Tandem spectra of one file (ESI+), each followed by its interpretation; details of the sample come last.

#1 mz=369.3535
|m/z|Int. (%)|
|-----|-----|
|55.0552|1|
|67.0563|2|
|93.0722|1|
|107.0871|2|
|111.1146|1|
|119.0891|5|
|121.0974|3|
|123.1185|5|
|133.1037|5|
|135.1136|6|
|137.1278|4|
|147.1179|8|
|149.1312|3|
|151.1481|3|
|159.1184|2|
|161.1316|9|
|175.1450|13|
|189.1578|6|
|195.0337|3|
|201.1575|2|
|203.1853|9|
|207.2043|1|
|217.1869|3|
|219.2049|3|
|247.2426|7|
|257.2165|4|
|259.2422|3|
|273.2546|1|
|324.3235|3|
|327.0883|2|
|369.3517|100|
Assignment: Low-mass fragments fit 151.1481 C11H19+, 147.1179 C11H15+, 55.0552 C4H7+. Formula: undetermined. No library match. tR 481 s.

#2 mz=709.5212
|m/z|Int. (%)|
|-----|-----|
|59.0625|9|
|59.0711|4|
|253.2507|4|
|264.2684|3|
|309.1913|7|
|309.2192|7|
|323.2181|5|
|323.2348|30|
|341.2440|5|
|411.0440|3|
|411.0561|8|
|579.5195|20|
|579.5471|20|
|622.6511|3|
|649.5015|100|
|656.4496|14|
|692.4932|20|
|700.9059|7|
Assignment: Losses from the precursor: C2H4O2 to 649.5015. Formula candidates: C42H69N4O5+ 0.10. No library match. tR 525 s.

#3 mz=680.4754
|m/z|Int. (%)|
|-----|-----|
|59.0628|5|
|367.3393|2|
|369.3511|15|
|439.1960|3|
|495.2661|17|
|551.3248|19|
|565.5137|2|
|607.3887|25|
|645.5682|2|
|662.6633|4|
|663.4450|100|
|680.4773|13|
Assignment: Composition C42H67NO4P+; not identified further. tR 551 s.

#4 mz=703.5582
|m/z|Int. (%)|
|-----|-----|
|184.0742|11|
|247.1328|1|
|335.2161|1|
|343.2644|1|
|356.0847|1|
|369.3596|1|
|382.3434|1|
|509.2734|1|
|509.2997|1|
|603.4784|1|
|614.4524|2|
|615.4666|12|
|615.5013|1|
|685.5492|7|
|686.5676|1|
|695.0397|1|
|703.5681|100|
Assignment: Losses from the precursor: H2O to 685.5492. Formula candidates: C42H75N2O6+ 0.25. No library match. tR 556 s.

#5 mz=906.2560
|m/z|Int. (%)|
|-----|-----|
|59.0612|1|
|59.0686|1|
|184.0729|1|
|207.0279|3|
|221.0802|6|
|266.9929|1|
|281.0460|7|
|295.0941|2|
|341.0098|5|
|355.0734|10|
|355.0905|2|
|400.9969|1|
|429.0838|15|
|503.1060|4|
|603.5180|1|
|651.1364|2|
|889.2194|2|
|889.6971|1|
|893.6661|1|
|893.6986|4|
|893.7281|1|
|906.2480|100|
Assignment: Reads as siloxane background ion. A better scan would help confirm this. tR 567 s.

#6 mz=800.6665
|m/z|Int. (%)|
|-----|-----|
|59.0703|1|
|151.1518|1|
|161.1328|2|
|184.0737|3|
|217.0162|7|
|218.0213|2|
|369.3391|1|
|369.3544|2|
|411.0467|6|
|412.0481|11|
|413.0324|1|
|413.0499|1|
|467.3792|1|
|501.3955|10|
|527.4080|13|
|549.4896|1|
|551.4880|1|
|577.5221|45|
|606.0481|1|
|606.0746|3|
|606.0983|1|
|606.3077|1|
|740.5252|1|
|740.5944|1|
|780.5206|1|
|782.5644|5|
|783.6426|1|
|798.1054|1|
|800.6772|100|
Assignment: Ion formula probably C50H90NO6+. tR 582 s.
Peak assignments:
161.1328: C12H17+
369.3544: C27H45+
501.3955: C32H53O4+
527.4080: C34H55O4+
577.5221: C37H69O4+
800.6772: precursor

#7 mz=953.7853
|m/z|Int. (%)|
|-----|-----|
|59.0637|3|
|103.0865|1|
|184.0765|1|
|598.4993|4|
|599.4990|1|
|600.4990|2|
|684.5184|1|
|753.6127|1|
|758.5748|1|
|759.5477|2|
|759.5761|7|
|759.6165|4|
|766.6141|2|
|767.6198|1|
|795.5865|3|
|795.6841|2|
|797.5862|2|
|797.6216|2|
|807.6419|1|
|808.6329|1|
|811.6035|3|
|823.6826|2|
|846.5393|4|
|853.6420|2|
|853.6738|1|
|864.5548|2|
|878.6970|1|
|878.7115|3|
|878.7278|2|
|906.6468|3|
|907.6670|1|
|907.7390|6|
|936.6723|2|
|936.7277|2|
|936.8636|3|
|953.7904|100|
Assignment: Composition C59H105N2O7+; not identified further. Another ion of the same compound would help confirm this. tR 595 s.
Peak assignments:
103.0865: C4H11N2O+
184.0765: C12H10NO+
600.4990: C38H66NO4+
684.5184: C42H70NO6+
753.6127: C47H81N2O5+
759.6165: C47H83O7+
767.6198: C49H83O6+
823.6826: C53H91O6+
853.6738: C52H89N2O7+
878.7278: C56H96NO6+
907.7390: C58H99O7+
953.7904: precursor

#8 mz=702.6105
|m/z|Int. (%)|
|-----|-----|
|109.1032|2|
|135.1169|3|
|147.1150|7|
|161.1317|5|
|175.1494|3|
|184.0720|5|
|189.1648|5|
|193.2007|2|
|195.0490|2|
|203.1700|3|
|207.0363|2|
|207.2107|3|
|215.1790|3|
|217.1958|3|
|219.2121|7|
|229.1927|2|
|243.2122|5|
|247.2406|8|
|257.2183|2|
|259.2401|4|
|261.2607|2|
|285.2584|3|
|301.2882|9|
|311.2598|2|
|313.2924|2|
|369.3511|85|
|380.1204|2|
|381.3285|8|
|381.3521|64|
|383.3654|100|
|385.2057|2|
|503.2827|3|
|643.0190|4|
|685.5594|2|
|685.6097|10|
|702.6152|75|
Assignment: Tentatively SE 28:1/20:5, CCC=CCC=CCC=CCC=CCC=CCCCC(=O)OC1CCC2(C)C(=CCC3C2CCC2(C)C(C(C)CCC(C)C(C)C)CCC32)C1 or a related isomer (C48H76O2, [M+NH4]+). Class: Steroids and steroid derivatives. tR 634 s.
Candidates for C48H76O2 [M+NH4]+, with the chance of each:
SE 28:1/20:5, CCC=CCC=CCC=CCC=CCC=CCCCC(=O)OC1CCC2(C)C(=CCC3C2CCC2(C)C(C(C)CCC(C)C(C)C)CCC32)C1, p=53%
not listed, p=47%
Peak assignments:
161.1317: C12H17+
189.1648: C14H21+
219.2121: C16H27+
243.2122: C18H27+
247.2406: C18H31+
259.2401: C19H31+
301.2882: C22H37+
369.3511: C27H45+
381.3521: C28H45+
383.3654: C28H47+
702.6152: precursor

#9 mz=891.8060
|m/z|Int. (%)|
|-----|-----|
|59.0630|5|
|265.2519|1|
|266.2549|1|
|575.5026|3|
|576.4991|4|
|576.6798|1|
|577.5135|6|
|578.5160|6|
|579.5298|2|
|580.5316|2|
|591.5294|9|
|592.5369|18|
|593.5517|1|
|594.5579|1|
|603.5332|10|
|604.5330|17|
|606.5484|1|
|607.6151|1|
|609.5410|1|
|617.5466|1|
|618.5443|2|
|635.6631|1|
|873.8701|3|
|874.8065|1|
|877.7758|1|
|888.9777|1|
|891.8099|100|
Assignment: Formula: undetermined. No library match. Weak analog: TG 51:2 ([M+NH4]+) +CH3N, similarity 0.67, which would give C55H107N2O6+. tR 640 s.

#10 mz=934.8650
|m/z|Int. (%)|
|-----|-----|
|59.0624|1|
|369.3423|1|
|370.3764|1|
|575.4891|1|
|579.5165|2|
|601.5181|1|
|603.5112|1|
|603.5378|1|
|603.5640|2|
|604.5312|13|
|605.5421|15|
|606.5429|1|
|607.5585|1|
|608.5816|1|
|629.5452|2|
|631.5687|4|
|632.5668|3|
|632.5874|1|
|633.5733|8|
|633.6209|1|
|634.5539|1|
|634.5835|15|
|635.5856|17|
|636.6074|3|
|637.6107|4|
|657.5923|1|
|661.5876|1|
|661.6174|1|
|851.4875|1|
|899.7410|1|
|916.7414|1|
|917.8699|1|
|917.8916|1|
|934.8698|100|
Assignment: Ion formula probably C59H114NO6+. What was isolated is the M+2 isotope of that ion. tR 658 s.

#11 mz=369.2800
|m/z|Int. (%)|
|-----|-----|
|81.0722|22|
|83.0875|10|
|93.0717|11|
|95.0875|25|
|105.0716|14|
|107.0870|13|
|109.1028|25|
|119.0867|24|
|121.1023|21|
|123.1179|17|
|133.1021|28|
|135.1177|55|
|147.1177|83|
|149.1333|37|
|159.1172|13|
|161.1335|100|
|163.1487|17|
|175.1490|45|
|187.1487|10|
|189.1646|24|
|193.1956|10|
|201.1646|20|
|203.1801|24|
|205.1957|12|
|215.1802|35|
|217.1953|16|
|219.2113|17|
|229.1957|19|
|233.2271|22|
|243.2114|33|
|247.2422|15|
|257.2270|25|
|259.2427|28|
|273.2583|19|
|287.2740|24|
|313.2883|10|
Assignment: Low-mass fragments fit 163.1487 C12H19+, 161.1335 C12H17+, 159.1172 C12H15+, 149.1333 C11H17+, 147.1177 C11H15+, 135.1177 C10H15+, 133.1021 C10H13+, 123.1179 C9H15+, 121.1023 C9H13+, 119.0867 C9H11+, 107.0870 C8H11+. Formula candidates: C25H37O2+ 0.23. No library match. tR 660 s.

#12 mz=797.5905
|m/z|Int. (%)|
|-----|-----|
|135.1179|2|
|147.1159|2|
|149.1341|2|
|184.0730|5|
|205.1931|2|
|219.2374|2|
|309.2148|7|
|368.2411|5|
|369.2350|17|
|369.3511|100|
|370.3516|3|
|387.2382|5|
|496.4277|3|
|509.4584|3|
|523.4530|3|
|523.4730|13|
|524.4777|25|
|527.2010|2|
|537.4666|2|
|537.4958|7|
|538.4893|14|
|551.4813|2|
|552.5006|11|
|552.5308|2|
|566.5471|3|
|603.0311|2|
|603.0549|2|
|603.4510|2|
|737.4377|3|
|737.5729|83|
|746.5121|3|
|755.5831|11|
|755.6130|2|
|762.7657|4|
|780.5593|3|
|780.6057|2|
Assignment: Losses from the precursor: C2H2O to 755.5831, C2H4O2 to 737.5729. Formula: undetermined. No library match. tR 674 s.

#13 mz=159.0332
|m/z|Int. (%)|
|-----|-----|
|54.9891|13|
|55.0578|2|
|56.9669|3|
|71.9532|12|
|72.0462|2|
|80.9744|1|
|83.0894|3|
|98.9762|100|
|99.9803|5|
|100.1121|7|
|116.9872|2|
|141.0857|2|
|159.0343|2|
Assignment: Reads as inorganic or metal-containing ion. tR 703 s.

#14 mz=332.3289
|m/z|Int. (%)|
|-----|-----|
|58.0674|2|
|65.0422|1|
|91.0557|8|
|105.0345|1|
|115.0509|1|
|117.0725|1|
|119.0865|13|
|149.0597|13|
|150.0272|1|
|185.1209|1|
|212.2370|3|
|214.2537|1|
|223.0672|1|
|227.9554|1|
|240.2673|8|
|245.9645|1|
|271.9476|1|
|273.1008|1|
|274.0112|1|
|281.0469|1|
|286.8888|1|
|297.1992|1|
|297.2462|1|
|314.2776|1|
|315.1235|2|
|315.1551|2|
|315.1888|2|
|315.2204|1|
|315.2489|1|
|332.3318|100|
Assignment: Ion formula probably C23H42N+. tR 763 s.

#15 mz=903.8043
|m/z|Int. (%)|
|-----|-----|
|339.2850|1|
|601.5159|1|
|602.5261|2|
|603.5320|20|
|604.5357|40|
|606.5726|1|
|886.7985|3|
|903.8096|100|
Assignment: Formula: undetermined. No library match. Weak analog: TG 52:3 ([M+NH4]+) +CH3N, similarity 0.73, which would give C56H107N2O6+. tR 919 s.

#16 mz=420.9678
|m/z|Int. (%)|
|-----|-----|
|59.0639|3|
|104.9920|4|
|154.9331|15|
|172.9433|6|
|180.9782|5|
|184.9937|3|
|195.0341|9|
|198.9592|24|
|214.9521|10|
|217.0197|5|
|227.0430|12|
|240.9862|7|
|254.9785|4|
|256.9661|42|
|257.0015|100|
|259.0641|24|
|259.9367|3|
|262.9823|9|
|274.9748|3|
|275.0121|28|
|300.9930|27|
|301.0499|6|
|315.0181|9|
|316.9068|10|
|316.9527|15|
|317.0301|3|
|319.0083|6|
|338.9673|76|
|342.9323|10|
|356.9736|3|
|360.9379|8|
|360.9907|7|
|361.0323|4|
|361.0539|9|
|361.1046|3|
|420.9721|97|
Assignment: Reads as inorganic or metal-containing ion. tR 925 s.

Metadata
Source: Homo sapiens
Study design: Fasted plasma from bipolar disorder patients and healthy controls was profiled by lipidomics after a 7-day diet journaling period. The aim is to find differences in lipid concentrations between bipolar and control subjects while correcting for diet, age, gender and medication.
Clinical group: healthy control
Material: fasted plasma
Method: positive mode QTOF
Title: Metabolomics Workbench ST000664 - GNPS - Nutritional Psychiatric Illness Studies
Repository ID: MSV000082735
